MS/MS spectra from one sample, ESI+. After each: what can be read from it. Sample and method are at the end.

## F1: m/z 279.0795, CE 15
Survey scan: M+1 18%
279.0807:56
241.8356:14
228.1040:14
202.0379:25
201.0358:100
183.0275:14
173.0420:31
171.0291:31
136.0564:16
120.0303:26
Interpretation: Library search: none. Formula candidates: C13H15N2O3S+ 0.40. Retention time: 6.9 min.

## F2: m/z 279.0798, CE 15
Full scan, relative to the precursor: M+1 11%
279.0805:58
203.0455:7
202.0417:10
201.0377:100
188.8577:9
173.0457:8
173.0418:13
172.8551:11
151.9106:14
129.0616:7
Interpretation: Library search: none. Formula candidates: C13H15N2O3S+ 0.38. Retention time: 7.0 min.

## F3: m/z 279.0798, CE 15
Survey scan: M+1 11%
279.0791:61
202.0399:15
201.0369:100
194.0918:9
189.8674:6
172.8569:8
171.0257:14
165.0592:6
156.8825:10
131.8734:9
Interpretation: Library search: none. Formula candidates: C13H15N2O3S+ 0.44. Retention time: 7.0 min.

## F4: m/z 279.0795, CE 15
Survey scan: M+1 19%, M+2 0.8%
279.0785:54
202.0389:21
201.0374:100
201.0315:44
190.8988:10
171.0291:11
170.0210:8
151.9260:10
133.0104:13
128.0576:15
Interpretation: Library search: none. Formula candidates: C13H15N2O3S+ 0.44. Mass differences fit C6H6 to 201.0315. Retention time: 7.0 min.

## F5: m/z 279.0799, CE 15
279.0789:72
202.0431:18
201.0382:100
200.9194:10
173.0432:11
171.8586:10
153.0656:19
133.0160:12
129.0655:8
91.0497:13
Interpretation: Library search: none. Formula candidates: C13H15N2O3S+ 0.58. The first would be C13H14N2O3S as [M+H]+. Assuming C13H15N2O3S+: fragments: 201.0382 C12H9OS+, 173.0432 C11H9S+, 153.0656 C7H9N2O2+, 129.0655 C5H9N2O2+, 91.0497 C2H7N2O2+. Retention time: 7.1 min.

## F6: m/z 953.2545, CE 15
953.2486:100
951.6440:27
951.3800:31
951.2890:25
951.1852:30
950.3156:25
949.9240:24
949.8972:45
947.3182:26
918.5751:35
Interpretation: Reads as multiply charged ion. This ion alone may not settle the call. The spectrum may be mixed. Retention time: 7.5 min.

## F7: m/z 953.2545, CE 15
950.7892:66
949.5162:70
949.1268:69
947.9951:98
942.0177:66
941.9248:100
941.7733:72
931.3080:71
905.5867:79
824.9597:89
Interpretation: Reads as multiply charged ion. This ion alone may not settle the call. The spectrum may be mixed. Retention time: 7.5 min.

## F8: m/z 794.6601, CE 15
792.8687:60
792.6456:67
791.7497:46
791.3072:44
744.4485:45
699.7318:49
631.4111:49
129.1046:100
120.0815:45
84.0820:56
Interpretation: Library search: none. Formula: undetermined. The spectrum may be mixed. Retention time: 7.6 min.

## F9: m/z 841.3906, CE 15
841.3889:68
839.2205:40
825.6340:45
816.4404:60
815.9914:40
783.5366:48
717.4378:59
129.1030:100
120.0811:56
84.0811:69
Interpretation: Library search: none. Formula: undetermined. The spectrum may be mixed. Retention time: 7.6 min.

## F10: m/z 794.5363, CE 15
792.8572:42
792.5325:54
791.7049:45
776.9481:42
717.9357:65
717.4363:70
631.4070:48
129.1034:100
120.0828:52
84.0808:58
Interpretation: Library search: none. Formula: undetermined. The spectrum may be mixed. Retention time: 7.6 min.

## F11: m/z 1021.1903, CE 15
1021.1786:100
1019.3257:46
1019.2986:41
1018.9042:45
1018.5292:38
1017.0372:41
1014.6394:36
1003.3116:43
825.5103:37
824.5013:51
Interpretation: Reads as multiply charged ion. This ion alone may not settle the call. The spectrum may be mixed. Retention time: 7.6 min.

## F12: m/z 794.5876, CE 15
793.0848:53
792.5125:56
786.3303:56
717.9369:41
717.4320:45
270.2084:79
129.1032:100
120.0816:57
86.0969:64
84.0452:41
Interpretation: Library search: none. Formula: undetermined. The spectrum may be mixed. Retention time: 7.7 min.

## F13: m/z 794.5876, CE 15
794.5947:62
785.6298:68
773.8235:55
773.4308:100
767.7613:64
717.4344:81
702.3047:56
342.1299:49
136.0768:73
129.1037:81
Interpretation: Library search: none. Formula: undetermined. The spectrum may be mixed. Retention time: 7.7 min.

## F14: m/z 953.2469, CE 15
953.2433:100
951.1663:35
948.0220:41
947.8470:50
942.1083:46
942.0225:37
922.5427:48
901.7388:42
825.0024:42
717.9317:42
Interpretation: Reads as multiply charged ion. This ion alone may not settle the call. The spectrum may be mixed. Retention time: 7.7 min.

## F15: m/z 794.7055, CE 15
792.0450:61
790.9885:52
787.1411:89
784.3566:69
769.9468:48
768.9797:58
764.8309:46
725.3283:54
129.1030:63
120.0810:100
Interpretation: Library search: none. Formula: undetermined. The spectrum may be mixed. Retention time: 7.8 min.

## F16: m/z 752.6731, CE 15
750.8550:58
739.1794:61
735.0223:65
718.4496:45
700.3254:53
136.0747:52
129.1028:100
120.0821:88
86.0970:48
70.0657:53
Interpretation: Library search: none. Formula: undetermined. The spectrum may be mixed. Retention time: 7.8 min.

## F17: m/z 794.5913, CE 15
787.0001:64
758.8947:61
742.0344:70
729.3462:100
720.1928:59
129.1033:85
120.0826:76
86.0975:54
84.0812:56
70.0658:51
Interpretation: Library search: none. Formula: undetermined. The spectrum may be mixed. Retention time: 7.9 min.

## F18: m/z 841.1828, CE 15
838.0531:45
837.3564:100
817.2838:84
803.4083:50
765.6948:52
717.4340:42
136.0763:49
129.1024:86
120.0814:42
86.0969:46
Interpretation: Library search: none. Formula: undetermined. The spectrum may be mixed. Retention time: 7.9 min.

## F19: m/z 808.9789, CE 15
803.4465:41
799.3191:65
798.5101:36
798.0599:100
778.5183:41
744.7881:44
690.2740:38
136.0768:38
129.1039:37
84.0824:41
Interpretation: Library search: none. Formula: undetermined. The spectrum may be mixed. Retention time: 8.0 min.

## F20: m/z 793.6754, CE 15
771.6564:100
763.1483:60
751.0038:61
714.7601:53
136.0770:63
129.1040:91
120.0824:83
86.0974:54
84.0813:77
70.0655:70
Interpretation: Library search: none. Formula: undetermined. The spectrum may be mixed. Retention time: 8.0 min.

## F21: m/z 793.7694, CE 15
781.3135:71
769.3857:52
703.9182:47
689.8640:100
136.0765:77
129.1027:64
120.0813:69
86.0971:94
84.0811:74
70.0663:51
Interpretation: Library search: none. Formula: undetermined. The spectrum may be mixed. Retention time: 8.1 min.

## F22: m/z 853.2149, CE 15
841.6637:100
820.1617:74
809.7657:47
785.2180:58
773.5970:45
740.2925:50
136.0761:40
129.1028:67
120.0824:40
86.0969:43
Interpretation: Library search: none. Formula: undetermined. The spectrum may be mixed. Retention time: 8.1 min.

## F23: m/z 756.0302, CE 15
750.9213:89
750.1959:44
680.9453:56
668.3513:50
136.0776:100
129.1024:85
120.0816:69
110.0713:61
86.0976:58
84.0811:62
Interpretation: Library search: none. Formula: undetermined. The spectrum may be mixed. Retention time: 8.2 min.

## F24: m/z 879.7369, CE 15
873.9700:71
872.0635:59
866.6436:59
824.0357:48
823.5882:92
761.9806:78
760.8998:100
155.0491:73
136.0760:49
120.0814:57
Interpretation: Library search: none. Formula: undetermined. The spectrum may be mixed. Retention time: 8.2 min.

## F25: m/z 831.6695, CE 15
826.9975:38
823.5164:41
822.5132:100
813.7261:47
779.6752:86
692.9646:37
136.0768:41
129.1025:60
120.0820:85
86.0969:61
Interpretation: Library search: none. Formula: undetermined. The spectrum may be mixed. Retention time: 8.2 min.

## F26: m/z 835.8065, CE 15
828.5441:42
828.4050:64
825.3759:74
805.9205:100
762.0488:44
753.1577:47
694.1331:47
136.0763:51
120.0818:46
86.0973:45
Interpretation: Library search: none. Formula: undetermined. The spectrum may be mixed. Retention time: 8.3 min.

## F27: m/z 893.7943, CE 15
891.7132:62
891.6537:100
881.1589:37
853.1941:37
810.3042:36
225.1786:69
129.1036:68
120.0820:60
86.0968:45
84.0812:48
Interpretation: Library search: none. Formula: undetermined. The spectrum may be mixed. Retention time: 8.5 min.

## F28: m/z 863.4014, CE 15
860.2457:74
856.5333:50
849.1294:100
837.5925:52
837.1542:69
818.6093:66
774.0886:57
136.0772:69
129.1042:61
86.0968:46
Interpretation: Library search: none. Formula: undetermined. The spectrum may be mixed. Retention time: 8.5 min.

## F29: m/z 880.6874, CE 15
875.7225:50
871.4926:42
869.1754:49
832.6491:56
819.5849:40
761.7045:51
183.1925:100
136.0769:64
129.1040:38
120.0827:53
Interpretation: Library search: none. Formula: undetermined. The spectrum may be mixed. Retention time: 8.6 min.

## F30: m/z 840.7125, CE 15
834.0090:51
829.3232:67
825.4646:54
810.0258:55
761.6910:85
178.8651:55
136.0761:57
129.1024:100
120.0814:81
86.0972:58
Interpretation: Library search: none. Formula: undetermined. The spectrum may be mixed. Retention time: 8.6 min.

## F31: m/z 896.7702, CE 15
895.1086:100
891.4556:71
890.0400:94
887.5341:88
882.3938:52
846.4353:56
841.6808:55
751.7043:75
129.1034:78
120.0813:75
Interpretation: Tentative composition C57H102NO6+. Much of the strong signal is not assigned to this ion. The spectrum may be mixed. Retention time: 8.6 min.

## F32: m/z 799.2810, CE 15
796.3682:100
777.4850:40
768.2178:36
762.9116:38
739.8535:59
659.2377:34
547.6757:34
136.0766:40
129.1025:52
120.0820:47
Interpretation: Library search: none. Formula: undetermined. The spectrum may be mixed. Retention time: 8.7 min.

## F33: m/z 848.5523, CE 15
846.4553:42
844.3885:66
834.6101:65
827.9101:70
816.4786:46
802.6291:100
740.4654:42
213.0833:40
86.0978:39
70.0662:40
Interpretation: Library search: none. Formula: undetermined. The spectrum may be mixed. Retention time: 8.8 min.

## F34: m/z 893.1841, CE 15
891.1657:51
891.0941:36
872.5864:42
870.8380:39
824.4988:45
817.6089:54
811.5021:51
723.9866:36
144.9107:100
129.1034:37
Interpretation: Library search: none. Formula: undetermined. The spectrum may be mixed. Retention time: 8.9 min.

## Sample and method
MS platform: Waters SYNAPT G2-S
